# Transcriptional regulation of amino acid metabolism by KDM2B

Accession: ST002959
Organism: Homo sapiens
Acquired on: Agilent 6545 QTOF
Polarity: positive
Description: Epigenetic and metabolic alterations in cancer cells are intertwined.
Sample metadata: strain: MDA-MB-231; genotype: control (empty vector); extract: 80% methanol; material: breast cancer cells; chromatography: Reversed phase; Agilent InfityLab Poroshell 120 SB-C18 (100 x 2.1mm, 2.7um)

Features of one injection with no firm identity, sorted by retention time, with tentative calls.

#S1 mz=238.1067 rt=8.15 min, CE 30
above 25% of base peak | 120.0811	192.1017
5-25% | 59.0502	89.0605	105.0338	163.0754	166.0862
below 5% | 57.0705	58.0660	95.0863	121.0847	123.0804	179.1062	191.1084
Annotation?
Ion C12H16NO4+, likely [M+H]+ of C12H15NO4; structure open.
Fragment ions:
  m/z 58.0660 C3H8N+ (C9H8O4 lost)
  m/z 59.0502 C3H7O+ (C9H9NO3 lost)
  m/z 89.0605 C4H9O2+ (C8H7NO2 lost)
  m/z 95.0863 C7H11+ (C5H5NO4 lost)
  m/z 105.0338 C7H5O+ (C5H11NO3 lost)
  m/z 120.0811 C8H10N+ (C4H6O4 lost)
  m/z 163.0754 C10H11O2+ (C2H5NO2 lost)
  m/z 166.0862 C9H12NO2+ (C3H4O2 lost)
  m/z 192.1017 C11H14NO2+ (CH2O2 lost)
Possible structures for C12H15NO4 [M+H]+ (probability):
  N-lactoyl-phenylalanine, CC(O)C(=O)NC(Cc1ccccc1)C(=O)O (0.30)
  3-hydroxypropionyl phenylalanine, O=C(CCO)NC(Cc1ccccc1)C(=O)O (0.07)
  not listed (0.63)

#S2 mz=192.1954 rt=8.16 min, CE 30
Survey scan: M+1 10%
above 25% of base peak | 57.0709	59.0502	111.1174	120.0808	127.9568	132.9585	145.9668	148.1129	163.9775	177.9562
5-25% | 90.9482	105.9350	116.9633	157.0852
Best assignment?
Ion C10H26NO2+, likely [M+NH4]+ of C10H22O2; structure open. Much of the strong signal is not assigned to this ion.

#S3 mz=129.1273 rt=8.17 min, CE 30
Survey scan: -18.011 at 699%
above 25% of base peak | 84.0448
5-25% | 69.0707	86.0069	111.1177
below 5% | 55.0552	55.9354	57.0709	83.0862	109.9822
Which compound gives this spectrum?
Ion formula C8H17O+; adduct and structure open. This ion alone may not settle the call. Much of the strong signal is not assigned to this ion.

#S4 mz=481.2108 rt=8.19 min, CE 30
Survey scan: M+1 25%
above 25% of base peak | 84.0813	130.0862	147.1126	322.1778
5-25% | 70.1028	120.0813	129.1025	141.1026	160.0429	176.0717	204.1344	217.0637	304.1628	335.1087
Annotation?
Tentatively penicilloyl polylysine, CC1(C)SC(C(NC(=O)Cc2ccccc2)C(=O)NCCCCC(N)C(=O)O)NC1C(=O)O or a related isomer (C22H32N4O6S, [M+H]+). Likely class: Carboxylic acids and derivatives.
Fragment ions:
  m/z 84.0813 C5H10N+
  m/z 120.0813 C8H10N+
  m/z 129.1025 C6H13N2O+
  m/z 130.0862 C6H12NO2+
  m/z 141.1026 C7H13N2O+
  m/z 147.1126 C6H15N2O2+
  m/z 160.0429 C6H10NO2S+
  m/z 176.0717 C10H10NO2+
  m/z 204.1344 C8H18N3O3+
  m/z 322.1778 C16H24N3O4+ (C6H9NO2S lost)
Possible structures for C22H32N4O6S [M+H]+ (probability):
  penicilloyl polylysine, CC1(C)SC(C(NC(=O)Cc2ccccc2)C(=O)NCCCCC(N)C(=O)O)NC1C(=O)O (0.32)
  not listed (0.68)

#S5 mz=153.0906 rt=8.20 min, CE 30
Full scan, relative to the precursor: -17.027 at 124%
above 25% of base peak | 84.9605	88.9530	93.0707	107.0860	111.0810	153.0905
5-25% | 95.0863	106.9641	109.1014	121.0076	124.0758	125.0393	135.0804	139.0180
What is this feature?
Ion C9H13O2+, likely [M+H]+ of C9H12O2; structure open. Much of the strong signal is not assigned to this ion.

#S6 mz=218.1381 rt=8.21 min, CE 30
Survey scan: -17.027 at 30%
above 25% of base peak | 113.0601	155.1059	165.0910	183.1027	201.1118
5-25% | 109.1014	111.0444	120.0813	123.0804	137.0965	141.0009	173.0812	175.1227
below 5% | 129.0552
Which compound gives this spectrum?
Ion C10H20NO4+, likely [M+NH4]+ of C10H16O4; structure open.

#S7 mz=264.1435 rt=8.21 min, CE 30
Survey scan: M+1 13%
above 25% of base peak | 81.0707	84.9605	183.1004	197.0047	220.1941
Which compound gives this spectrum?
Tentative composition C11H22NO6+. A better scan would help confirm this. Much of the strong signal is not assigned to this ion.

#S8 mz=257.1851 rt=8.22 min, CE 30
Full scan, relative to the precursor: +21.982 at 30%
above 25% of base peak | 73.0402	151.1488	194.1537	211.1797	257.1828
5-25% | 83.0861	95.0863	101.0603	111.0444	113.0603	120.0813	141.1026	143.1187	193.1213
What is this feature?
Ion C13H25N2O3+, likely [M+H]+ of C13H24N2O3; structure open.
Fragment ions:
  m/z 73.0402 C2H5N2O+ (C11H20O2 lost)
  m/z 83.0861 C6H11+ (C7H14N2O3 lost)
  m/z 95.0863 C7H11+ (C6H14N2O3 lost)
  m/z 101.0603 C5H9O2+ (C8H16N2O lost)
  m/z 111.0444 C6H7O2+ (C7H18N2O lost)
  m/z 113.0603 C6H9O2+ (C7H16N2O lost)
  m/z 120.0813 C8H10N+ (C5H15NO3 lost)
  m/z 141.1026 C7H13N2O+ (C6H12O2 lost)
  m/z 143.1187 C7H15N2O+ (C6H10O2 lost)
  m/z 151.1488 C11H19+ (C2H6N2O3 lost)
  m/z 194.1537 C12H20NO+ (CH5NO2 lost)

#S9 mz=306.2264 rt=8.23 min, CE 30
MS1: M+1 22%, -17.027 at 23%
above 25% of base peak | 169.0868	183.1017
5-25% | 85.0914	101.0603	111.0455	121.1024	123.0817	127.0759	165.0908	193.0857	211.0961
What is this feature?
Small ions: 101.0603 C5H9O2+.

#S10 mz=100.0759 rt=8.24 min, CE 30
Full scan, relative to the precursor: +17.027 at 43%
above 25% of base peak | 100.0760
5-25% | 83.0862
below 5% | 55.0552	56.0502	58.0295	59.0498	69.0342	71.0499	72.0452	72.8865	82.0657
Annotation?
Tentative composition C5H10NO+.
Fragment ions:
  m/z 55.0552 C4H7+ (CH3NO lost)
  m/z 56.0502 C3H6N+ (C2H4O lost)
  m/z 58.0295 C2H4NO+ (C3H6 lost)
  m/z 59.0498 C3H7O+ (C2H3N lost)
  m/z 69.0342 C4H5O+ (CH5N lost)
  m/z 71.0499 C4H7O+ (CH3N lost)
  m/z 72.0452 C3H6NO+ (C2H4 lost)
  m/z 82.0657 C5H8N+ (H2O lost)
  m/z 100.0760 C5H10NO+ (precursor)

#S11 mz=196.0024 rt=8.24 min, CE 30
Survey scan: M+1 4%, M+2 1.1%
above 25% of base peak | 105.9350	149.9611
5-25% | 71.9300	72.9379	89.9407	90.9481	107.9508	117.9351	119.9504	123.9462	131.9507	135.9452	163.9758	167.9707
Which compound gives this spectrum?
Likely inorganic or metal-containing ion.

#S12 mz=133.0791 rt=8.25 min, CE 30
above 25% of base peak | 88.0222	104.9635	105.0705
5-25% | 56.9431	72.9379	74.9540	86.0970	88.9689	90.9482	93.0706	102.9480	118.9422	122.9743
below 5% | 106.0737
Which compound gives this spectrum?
Tentative composition C5H13N2S+. Much of the strong signal is not assigned to this ion.

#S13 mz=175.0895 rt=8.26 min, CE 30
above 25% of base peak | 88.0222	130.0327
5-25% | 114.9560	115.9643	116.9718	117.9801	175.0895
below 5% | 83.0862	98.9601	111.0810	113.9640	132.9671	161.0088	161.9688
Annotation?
Ion C7H15N2OS+, likely [M+H]+ of C7H14N2OS; structure open.
Fragment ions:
  m/z 88.0222 C3H6NS+ (C4H9NO lost)
  m/z 130.0327 C5H8NOS+ (C2H7N lost)
  m/z 175.0895 C7H15N2OS+ (precursor)
Possible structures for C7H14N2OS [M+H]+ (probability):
  N,N-dimethylmorpholine-4-carbothioamide, CN(C)C(=S)N1CCOCC1 (0.37)
  not listed (0.63)

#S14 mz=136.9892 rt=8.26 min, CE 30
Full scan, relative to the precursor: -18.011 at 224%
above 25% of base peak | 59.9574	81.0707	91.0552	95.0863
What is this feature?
Reads as iron adduct ion (FeC2H9O3+). A better scan would help confirm this.

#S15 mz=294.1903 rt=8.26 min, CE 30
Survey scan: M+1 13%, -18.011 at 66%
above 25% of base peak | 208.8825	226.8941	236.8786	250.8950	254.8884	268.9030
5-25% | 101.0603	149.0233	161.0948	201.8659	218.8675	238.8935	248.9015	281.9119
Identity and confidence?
Likely inorganic or metal-containing ion.

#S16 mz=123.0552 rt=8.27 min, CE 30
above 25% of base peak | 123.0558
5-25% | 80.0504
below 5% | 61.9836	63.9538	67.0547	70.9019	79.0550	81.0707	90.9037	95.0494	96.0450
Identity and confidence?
Tentatively Nicotinamide, NC(=O)c1cccnc1 (C6H6N2O, [M+H]+).

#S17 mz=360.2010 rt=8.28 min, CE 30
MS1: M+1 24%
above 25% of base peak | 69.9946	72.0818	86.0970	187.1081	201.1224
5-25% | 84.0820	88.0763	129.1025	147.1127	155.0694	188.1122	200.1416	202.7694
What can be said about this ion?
Tentative composition C17H30NO7+. A better scan would help confirm this.

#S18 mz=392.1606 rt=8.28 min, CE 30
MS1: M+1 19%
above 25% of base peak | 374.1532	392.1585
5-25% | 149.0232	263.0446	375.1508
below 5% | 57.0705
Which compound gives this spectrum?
Losses from the precursor: H2O to 374.1532. Tentative formulas, best first: C19H23FN3O5+ (score 0.15, explains 68%).

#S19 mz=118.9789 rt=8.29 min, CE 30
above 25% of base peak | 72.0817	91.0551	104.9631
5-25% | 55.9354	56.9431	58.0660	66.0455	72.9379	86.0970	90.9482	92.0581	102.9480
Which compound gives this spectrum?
Likely inorganic or metal-containing ion. A better scan would help confirm this.

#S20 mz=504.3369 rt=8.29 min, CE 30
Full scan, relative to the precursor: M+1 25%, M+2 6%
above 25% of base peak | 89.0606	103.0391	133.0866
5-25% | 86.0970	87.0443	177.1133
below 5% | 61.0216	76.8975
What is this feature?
Ion C22H50NO11+, likely [M+NH4]+ of C22H46O11; structure open.
Fragment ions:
  m/z 87.0443 C4H7O2+
  m/z 89.0606 C4H9O2+
  m/z 103.0391 C4H7O3+
  m/z 133.0866 C6H13O3+
  m/z 177.1133 C8H17O4+
Possible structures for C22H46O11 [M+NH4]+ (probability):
  CCOCCOCCOCCOCCOCCOCCOCCOCCOCCOCCO (0.30)
  not listed (0.70)

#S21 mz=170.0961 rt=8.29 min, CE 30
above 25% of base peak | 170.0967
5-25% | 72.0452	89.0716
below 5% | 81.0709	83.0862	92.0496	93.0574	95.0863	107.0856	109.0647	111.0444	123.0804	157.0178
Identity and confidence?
Ion formula C12H12N+; adduct and structure open.

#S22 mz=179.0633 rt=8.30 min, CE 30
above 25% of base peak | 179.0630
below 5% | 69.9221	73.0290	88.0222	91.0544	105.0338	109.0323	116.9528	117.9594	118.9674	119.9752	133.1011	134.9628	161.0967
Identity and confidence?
Likely inorganic or metal-containing ion. A better scan would help confirm this.

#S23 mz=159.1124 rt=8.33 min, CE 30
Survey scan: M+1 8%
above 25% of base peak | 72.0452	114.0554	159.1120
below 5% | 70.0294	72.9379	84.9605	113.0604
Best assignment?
Tentatively N,N-dimethylmorpholine-4-carboxamide, CN(C)C(=O)N1CCOCC1 (C7H14N2O2, [M+H]+).
Fragment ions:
  m/z 72.0452 C3H6NO+ (C4H9NO lost)
  m/z 114.0554 C5H8NO2+ (C2H7N lost)
  m/z 159.1120 C7H15N2O2+ (precursor)
Possible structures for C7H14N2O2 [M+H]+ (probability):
  N,N-dimethylmorpholine-4-carboxamide, CN(C)C(=O)N1CCOCC1 (0.55)
  not listed (0.45)

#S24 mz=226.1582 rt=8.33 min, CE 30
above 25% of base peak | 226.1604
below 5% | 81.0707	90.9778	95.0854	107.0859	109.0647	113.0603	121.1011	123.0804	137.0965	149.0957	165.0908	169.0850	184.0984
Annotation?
Tentative composition C16H20N+. A better scan would help confirm this.

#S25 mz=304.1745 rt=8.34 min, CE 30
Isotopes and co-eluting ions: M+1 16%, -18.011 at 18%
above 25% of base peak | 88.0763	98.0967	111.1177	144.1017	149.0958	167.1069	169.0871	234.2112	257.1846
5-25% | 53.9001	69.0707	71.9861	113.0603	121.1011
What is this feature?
Tentative composition C14H26NO6+. A better scan would help confirm this.
Fragment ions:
  m/z 69.0707 C5H9+
  m/z 88.0763 C4H10NO+
  m/z 98.0967 C6H12N+
  m/z 111.1177 C8H15+ (C6H11NO6 lost)
  m/z 113.0603 C6H9O2+ (C8H17NO4 lost)
  m/z 121.1011 C9H13+ (C5H13NO6 lost)
  m/z 144.1017 C7H14NO2+ (C7H12O4 lost)
  m/z 149.0958 C10H13O+ (C4H13NO5 lost)
  m/z 167.1069 C10H15O2+ (C4H11NO4 lost)
  m/z 169.0871 C9H13O3+ (C5H13NO3 lost)

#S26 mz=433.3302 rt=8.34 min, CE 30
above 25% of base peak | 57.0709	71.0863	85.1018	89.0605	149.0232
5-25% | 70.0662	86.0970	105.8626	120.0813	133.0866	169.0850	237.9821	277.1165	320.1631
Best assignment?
Ion C27H45O4+, likely [M+H]+ of C27H44O4; structure open.
Fragment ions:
  m/z 57.0709 C4H9+
  m/z 71.0863 C5H11+
  m/z 85.1018 C6H13+
  m/z 149.0232 C8H5O3+
Possible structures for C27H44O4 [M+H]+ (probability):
  CC(C)CCCCCCCOC(=O)c1ccccc1C(=O)OCCCCCCC(C)C (0.14)
  2-O-decyl 1-O-nonyl benzene-1,2-dicarboxylate, CCCCCCCCCCOC(=O)c1ccccc1C(=O)OCCCCCCCCC (0.09)
  not listed (0.77)

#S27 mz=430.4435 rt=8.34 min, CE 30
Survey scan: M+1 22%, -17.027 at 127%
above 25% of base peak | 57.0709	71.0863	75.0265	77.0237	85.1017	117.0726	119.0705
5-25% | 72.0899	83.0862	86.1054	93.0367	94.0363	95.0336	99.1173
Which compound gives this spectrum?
Small ions: 119.0705 C5H11O3+, 99.1173 C7H15+, 85.1017 C6H13+, 83.0862 C6H11+, 77.0237 C2H5O3+.

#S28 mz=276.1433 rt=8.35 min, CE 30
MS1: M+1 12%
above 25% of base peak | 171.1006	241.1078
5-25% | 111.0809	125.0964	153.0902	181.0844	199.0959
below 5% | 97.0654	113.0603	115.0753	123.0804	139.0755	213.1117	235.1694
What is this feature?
Ion formula C12H22NO6+; adduct and structure open. A better scan would help confirm this.

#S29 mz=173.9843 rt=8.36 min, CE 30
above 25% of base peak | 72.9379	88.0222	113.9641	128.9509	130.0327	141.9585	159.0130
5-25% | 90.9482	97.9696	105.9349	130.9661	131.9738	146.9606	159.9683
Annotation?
Likely inorganic or metal-containing ion.
